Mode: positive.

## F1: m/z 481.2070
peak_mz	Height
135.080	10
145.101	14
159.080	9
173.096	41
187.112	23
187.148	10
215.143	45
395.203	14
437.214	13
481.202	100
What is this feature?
By mass alone: 145.101 C11H13+. No confident formula. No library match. Collision energy 27.5.

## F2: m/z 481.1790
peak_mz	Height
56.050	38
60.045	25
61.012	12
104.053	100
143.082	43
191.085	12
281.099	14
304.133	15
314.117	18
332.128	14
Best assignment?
By mass alone: 143.082 C6H11N2O2+. No confident formula. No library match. Collision energy 27.5.

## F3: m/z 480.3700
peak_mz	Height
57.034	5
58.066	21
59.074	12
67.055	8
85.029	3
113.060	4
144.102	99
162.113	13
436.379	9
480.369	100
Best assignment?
Best ion formula, uncertain: C28H50NO5+. Estimated probability 0.51. Collision energy 27.5.
Assigned peaks: 57.034: C3H5O+ | 58.066: C3H8N+ | 67.055: C5H7+ | 144.102: C7H14NO2+ | 162.113: C7H16NO3+ | 436.379: C27H50NO3+ (CO2 lost) | 480.369: C28H50NO5+ precursor

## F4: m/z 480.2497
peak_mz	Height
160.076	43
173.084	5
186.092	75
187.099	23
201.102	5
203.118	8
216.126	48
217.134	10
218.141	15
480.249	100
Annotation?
Best ion formula, uncertain: C27H34N3O5+. Estimated probability 0.64. Collision energy 27.5.
Assigned peaks: 160.076: C10H10NO+ | 186.092: C12H12NO+ | 187.099: C12H13NO+• | 201.102: C12H13N2O+ | 203.118: C12H15N2O+ | 216.126: C13H16N2O+• | 217.134: C13H17N2O+ | 218.141: C13H18N2O+• | 480.249: C27H34N3O5+ precursor

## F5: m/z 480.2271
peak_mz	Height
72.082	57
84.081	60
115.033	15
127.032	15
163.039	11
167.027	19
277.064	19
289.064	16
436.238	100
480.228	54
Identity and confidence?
Neutral losses: CO2 to 436.238. By mass alone: 84.081 C5H10N+. No confident formula. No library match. Collision energy 27.5.

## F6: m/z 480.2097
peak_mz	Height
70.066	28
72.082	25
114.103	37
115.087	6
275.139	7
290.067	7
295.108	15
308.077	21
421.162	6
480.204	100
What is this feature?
By mass alone: 115.087 C5H11N2O+, 114.103 C5H12N3+. No confident formula. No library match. Collision energy 27.5.

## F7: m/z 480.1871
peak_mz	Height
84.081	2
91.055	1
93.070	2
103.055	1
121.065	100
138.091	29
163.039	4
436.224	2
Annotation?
Candidate ion formulas, none certain: C23H30NO10+ (94% of fragment height). If right, neutral C23H26O10, [M+NH4]+. Assuming C23H30NO10+: fragment formulas: 163.039 C9H7O3+, 121.065 C8H9O+. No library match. Collision energy 27.5.

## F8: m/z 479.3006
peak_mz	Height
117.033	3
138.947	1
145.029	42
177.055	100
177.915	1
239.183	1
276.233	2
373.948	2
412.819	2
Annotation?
Candidate ion formulas, none certain: C27H43O7+ (71% of fragment height). If right, neutral C27H42O7, [M+H]+. Assuming C27H43O7+: peaks explained: 177.055 C10H9O3+, 145.029 C9H5O2+. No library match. Collision energy 27.5.

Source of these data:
Source given for the study: Selaginella moellendorffii
Instrument: Q Exactive
Project: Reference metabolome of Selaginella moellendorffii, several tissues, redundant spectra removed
